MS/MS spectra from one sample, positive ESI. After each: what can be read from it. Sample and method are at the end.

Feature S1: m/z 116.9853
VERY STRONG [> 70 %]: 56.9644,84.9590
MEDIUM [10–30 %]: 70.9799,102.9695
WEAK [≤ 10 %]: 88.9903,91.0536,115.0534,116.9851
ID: Likely inorganic or metal-containing ion. Eluted at 863 s.

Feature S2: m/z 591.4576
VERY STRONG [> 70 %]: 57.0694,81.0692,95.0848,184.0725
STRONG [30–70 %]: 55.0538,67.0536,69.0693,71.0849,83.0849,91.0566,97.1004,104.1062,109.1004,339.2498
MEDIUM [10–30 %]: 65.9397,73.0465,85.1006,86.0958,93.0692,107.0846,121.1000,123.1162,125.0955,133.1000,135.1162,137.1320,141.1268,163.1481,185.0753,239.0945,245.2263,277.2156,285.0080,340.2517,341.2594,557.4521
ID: Low-mass fragments fit 141.1268 C9H17O+, 137.1320 C10H17+, 135.1162 C10H15+, 133.1000 C10H13+, 125.0955 C8H13O+, 123.1162 C9H15+, 121.1000 C9H13+, 109.1004 C8H13+, 107.0846 C8H11+, 104.1062 C5H14NO+, 97.1004 C7H13+, 95.0848 C7H11+, 93.0692 C7H9+, 86.0958 C5H12N+, 85.1006 C6H13+, 83.0849 C6H11+, 81.0692 C6H9+, 71.0849 C5H11+, 69.0693 C5H9+, 67.0536 C5H7+, 57.0694 C4H9+, 55.0538 C4H7+. Commonly read as 104.1062 (choline), though other structures fit. No formula scored well. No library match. Eluted at 863 s.

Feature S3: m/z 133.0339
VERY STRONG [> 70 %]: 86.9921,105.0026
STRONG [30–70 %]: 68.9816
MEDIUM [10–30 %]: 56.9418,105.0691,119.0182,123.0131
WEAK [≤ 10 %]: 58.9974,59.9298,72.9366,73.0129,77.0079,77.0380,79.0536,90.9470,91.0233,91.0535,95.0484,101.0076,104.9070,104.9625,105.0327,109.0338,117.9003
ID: Likely magnesium adduct ion: MgC3H9O4+. Eluted at 863 s.

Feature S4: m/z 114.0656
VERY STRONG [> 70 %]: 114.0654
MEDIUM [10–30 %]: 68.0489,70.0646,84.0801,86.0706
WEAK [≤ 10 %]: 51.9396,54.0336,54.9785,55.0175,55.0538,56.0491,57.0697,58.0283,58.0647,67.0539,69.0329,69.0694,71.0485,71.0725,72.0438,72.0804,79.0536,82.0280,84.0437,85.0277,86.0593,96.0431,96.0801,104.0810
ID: C4H8N3O+; most likely C4H7N3O as [M+H]+. No structure assigned. Eluted at 863 s.

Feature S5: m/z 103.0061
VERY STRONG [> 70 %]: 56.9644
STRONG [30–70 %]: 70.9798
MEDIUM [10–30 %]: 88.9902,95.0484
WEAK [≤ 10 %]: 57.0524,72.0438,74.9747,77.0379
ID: Likely calcium adduct ion: CaC2H7O2+. Eluted at 864 s.

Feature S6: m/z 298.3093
VERY STRONG [> 70 %]: 298.3092 [C19H40NO+ (precursor)]
MEDIUM [10–30 %]: 57.0694 [C4H9+],284.0298,286.0460
WEAK [≤ 10 %]: 55.0538 [C4H7+],57.0329 [C3H5O+],58.0282 [C2H4NO+],61.0012,67.0536 [C5H7+],69.0694 [C5H9+],71.0848 [C5H11+],81.0693 [C6H9+],88.0747 [C4H10NO+],93.0695 [C7H9+],95.0852 [C7H11+],97.1001 [C7H13+],102.0906 [C5H12NO+],116.1060 [C6H14NO+],225.1011,268.0346,268.9759,285.0064
ID: C19H40NO+; most likely C19H39NO as [M+H]+. No structure assigned. Eluted at 864 s.
Candidates for C19H39NO [M+H]+, with the chance of each: nonadecanamide, CCCCCCCCCCCCCCCCCCC(N)=O: 0.44 | none of these: 0.56

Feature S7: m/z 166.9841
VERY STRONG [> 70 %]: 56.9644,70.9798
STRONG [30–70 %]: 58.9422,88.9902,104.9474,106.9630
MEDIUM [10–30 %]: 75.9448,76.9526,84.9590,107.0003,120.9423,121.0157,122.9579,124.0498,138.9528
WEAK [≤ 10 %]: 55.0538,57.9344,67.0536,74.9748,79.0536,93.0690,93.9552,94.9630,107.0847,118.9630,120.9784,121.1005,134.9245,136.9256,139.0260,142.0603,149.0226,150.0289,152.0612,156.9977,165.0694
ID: Likely inorganic or metal-containing ion. Eluted at 864 s.

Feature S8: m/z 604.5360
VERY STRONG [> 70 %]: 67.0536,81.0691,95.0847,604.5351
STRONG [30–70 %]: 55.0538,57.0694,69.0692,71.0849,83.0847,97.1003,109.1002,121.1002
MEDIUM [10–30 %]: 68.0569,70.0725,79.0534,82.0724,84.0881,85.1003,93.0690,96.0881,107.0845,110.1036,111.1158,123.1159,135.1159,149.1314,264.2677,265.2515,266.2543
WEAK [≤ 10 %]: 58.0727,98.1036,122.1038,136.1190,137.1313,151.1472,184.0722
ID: Low-mass fragments fit 151.1472 C11H19+, 149.1314 C11H17+, 137.1313 C10H17+, 135.1159 C10H15+, 123.1159 C9H15+, 121.1002 C9H13+, 111.1158 C8H15+, 109.1002 C8H13+, 107.0845 C8H11+, 97.1003 C7H13+, 95.0847 C7H11+, 93.0690 C7H9+, 85.1003 C6H13+, 83.0847 C6H11+, 81.0691 C6H9+, 79.0534 C6H7+, 71.0849 C5H11+, 69.0692 C5H9+, 67.0536 C5H7+, 57.0694 C4H9+, 55.0538 C4H7+. No formula scored well. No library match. Eluted at 865 s.

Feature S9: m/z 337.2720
VERY STRONG [> 70 %]: 67.0537 [C5H7+],69.0693 [C5H9+],81.0693 [C6H9+],95.0848 [C7H11+]
STRONG [30–70 %]: 55.0539 [C4H7+],83.0849 [C6H11+],109.1004 [C8H13+],337.2729 [C21H37O3+ (precursor)]
MEDIUM [10–30 %]: 57.0331 [C3H5O+],57.0695 [C4H9+],70.0728,71.0850 [C5H11+],79.0536 [C6H7+],91.0535 [C7H7+],93.0692 [C7H9+],96.0883,97.1005 [C7H13+],107.0848 [C8H11+],119.0847 [C9H11+],121.1003 [C9H13+],123.1160 [C9H15+],133.1003 [C10H13+],135.1161 [C10H15+],302.2910,320.3022
WEAK [≤ 10 %]: 82.0726,84.0882,97.0642 [C6H9O+],98.1039,100.0750,105.0691 [C8H9+],111.1161 [C8H15+],137.1318 [C10H17+],147.1160 [C11H15+],149.1318 [C11H17+],161.1318 [C12H17+]
ID: Tentatively the lipid MG 18:2 (C21H38O4, [M+H-H2O]+). Eluted at 865 s.

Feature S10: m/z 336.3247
VERY STRONG [> 70 %]: 69.0692 [C5H9+],81.0691 [C6H9+],83.0848 [C6H11+],95.0847 [C7H11+]
STRONG [30–70 %]: 55.0538 [C4H7+],57.0694 [C4H9+],67.0536 [C5H7+],97.1003 [C7H13+],109.1003 [C8H13+],123.1159 [C9H15+],319.2985 [C22H39O+ loss of NH3],336.3248 [C22H42NO+ (precursor)]
MEDIUM [10–30 %]: 71.0849 [C5H11+],79.0536 [C6H7+],93.0691 [C7H9+],97.0640 [C6H9O+],100.0749 [C5H10NO+],105.0691 [C8H9+],107.0846 [C8H11+],111.0796 [C7H11O+],111.1160 [C8H15+],114.0904 [C6H12NO+],119.0846 [C9H11+],121.1003 [C9H13+],128.1059 [C7H14NO+],133.1003 [C10H13+],135.1159 [C10H15+],137.1315 [C10H17+],147.1160 [C11H15+],149.1315 [C11H17+],161.1314 [C12H17+],175.1472 [C13H19+],301.2879 [C22H37+ loss of H2O + NH3]
WEAK [≤ 10 %]: 85.1004 [C6H13+],125.0951 [C8H13O+],151.1470 [C11H19+]
ID: Tentatively the lipid FA 22:2 amide (C22H41NO, [M+H]+). Eluted at 865 s.

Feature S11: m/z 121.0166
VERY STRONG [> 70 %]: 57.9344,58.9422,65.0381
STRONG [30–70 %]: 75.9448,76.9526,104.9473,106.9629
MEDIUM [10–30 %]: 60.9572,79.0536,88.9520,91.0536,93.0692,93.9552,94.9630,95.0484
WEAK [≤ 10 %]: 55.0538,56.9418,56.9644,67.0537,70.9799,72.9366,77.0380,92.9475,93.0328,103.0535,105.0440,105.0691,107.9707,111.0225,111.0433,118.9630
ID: Likely inorganic or metal-containing ion. Eluted at 866 s.

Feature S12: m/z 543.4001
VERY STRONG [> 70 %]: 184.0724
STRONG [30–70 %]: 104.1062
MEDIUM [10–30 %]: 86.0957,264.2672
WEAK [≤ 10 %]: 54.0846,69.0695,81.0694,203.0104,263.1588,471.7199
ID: Low-mass fragments fit 104.1062 C5H14NO+, 86.0957 C5H12N+, 81.0694 C6H9+, 69.0695 C5H9+. Commonly read as 104.1062 (choline), though other structures fit. No formula scored well. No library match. Eluted at 866 s.

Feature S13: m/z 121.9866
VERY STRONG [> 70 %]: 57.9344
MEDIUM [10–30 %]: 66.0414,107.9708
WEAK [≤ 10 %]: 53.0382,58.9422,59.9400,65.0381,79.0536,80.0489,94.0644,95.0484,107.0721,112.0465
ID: No formula scored well. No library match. Eluted at 867 s.

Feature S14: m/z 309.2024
VERY STRONG [> 70 %]: 57.0695 [C4H9+]
STRONG [30–70 %]: 55.0539 [C4H7+],56.9643,69.0694 [C5H9+],71.0851 [C5H11+],81.0694 [C6H9+],83.0848 [C6H11+],95.0847 [C7H11+]
MEDIUM [10–30 %]: 90.0166,97.1006 [C7H13+],105.0378,109.1001 [C8H13+],118.0636,135.1148,224.7847,278.0880,302.8169,304.0693
ID: C16H30NaO4+; most likely C16H30O4 as [M+Na]+. No structure assigned. A better scan would help confirm this. Eluted at 867 s.

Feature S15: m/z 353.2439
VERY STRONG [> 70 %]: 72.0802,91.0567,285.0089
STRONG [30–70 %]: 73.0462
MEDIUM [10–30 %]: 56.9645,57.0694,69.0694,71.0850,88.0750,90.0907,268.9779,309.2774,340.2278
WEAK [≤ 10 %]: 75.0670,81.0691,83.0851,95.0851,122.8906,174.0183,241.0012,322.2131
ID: The ion is C22H34NaO2+. Another ion of the same compound would help confirm this. Much of the strong signal is not assigned to this ion. Eluted at 868 s.

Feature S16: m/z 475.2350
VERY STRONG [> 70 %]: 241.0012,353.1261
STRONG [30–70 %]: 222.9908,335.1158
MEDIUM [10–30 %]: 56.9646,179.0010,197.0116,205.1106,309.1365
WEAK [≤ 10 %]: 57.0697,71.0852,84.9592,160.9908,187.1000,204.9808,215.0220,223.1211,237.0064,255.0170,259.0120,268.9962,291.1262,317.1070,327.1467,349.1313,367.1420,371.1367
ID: Low-mass fragments fit 71.0852 C5H11+, 57.0697 C4H9+. No formula scored well. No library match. Eluted at 869 s.

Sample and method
Species: Homo sapiens
Acquired on: Orbitrap Fusion Lumos
Extract: cold ethanol protein precipitation
Material: plasma (NIST SRM 1950)
Method: C18 HSS T3, positive mode
Project: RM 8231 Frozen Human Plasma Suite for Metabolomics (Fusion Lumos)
